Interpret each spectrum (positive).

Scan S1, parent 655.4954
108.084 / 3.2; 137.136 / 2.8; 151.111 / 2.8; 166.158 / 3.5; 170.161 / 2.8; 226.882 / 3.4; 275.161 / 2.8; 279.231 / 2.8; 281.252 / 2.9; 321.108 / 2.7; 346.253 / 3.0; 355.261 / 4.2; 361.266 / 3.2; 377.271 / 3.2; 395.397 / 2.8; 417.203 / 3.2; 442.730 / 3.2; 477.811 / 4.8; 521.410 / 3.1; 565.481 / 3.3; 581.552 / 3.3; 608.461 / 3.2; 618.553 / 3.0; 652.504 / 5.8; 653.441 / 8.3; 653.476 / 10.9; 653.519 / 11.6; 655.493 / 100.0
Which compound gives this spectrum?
Ion formula probably C39H68NaO6+. Another ion of the same compound would help confirm this. Retention 12.2 min.

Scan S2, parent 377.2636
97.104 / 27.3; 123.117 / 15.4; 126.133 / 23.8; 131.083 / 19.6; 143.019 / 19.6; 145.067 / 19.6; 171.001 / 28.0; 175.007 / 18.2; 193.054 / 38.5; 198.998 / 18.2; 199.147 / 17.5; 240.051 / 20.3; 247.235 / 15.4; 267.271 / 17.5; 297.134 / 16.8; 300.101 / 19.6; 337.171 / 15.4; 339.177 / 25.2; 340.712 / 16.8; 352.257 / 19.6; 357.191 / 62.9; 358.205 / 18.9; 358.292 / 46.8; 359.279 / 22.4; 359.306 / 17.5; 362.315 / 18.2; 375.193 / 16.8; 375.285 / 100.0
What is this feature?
Small ions: 123.117 C9H15+. No confident formula. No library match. Retention 10.5 min.

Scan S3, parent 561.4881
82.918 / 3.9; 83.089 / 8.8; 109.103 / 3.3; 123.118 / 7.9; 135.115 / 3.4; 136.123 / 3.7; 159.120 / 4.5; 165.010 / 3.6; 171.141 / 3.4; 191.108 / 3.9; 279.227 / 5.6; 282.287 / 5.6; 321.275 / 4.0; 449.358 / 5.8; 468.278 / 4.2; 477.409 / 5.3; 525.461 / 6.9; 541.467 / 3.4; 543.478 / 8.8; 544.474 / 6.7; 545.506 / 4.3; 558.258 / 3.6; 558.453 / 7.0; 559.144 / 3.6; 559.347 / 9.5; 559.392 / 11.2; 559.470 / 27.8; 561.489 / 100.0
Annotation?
Ion formula probably C36H65O4+. A better scan would help confirm this. Retention 11.7 min.

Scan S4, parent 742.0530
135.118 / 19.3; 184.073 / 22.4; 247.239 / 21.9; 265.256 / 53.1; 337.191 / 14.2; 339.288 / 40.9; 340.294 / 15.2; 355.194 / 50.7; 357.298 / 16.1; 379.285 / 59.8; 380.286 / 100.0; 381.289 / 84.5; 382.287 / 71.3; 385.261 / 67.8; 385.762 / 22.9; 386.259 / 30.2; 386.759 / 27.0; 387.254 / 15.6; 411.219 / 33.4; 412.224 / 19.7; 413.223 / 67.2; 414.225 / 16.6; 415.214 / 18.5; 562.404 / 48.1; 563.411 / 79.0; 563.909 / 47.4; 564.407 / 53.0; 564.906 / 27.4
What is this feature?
Small ions: 135.118 C10H15+. No confident formula. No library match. Retention 10.1 min.

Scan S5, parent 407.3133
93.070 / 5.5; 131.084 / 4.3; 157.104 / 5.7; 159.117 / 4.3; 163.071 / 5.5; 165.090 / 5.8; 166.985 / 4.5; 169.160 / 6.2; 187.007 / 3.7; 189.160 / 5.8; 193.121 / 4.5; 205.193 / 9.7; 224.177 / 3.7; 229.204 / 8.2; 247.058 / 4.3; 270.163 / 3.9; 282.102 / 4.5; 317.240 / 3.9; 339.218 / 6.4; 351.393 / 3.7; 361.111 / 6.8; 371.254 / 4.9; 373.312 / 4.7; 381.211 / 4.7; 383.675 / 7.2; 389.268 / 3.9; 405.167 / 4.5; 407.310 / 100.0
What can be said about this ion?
Small ions: 169.160 C11H21O+, 159.117 C12H15+, 93.070 C7H9+. No confident formula. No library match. Retention 10.8 min.

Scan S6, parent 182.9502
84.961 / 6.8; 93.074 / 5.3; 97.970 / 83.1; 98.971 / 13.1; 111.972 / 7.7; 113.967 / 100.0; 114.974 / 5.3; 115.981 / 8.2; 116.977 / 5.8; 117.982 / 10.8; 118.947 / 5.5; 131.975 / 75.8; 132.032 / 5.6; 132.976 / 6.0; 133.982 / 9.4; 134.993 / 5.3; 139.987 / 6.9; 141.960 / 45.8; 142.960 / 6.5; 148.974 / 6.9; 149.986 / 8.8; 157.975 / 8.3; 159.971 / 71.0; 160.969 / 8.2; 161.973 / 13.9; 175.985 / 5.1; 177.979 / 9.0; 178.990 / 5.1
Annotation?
Reads as inorganic or metal-containing ion. Retention 15.0 min.

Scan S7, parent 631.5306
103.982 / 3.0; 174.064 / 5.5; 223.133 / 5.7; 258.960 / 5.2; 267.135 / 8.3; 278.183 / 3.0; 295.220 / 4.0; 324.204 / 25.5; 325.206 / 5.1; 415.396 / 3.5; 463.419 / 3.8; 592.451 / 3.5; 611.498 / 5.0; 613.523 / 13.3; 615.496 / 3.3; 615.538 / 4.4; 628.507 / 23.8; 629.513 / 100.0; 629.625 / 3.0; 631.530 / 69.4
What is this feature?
Ion formula probably C40H71O5+. Retention 13.6 min.

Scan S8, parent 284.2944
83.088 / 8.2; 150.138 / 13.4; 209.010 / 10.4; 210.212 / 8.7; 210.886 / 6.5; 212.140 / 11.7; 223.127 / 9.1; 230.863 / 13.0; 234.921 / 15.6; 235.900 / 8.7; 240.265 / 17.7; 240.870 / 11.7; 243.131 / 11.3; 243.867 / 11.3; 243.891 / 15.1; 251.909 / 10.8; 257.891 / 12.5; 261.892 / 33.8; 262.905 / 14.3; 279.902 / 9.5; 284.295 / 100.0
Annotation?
Ion formula probably C18H38NO+. Some main peaks are unassigned, so the spectrum may be mixed. Retention 12.0 min.

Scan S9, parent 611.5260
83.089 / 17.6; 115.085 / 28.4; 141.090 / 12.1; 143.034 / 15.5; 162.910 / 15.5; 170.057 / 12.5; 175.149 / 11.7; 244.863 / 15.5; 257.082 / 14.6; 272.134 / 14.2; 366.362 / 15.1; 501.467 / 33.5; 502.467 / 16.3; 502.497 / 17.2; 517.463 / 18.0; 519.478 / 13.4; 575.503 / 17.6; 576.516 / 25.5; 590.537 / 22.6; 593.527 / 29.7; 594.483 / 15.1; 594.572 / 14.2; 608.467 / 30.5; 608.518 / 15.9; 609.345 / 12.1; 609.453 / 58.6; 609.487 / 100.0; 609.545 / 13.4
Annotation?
Ion formula probably C37H71O6+. A better scan would help confirm this. Retention 12.9 min.

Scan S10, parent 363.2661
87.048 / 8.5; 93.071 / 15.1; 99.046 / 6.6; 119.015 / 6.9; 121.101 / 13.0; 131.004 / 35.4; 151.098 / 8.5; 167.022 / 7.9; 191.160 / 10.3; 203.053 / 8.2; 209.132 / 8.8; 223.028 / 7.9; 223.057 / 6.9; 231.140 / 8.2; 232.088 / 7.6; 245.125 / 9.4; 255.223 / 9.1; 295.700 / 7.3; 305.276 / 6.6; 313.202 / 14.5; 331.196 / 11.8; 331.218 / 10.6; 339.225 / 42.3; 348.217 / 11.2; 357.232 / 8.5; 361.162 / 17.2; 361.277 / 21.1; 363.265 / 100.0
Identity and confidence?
Small ions: 121.101 C9H13+, 93.071 C7H9+. No confident formula. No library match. Retention 9.8 min.

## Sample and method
Sample origin: Mus musculus
MS platform: maXis
This injection: extract: ethanol-water (9:1); strain: C57Bl/6; antibiotics: none; material: feces; time: 11 months; treatment: high-fat diet; method: reverse phase C18, ESI positive, maXis Impact HD; genotype: Cd8a knockout; health: Colon, NASH, obese, CD8KO
Title: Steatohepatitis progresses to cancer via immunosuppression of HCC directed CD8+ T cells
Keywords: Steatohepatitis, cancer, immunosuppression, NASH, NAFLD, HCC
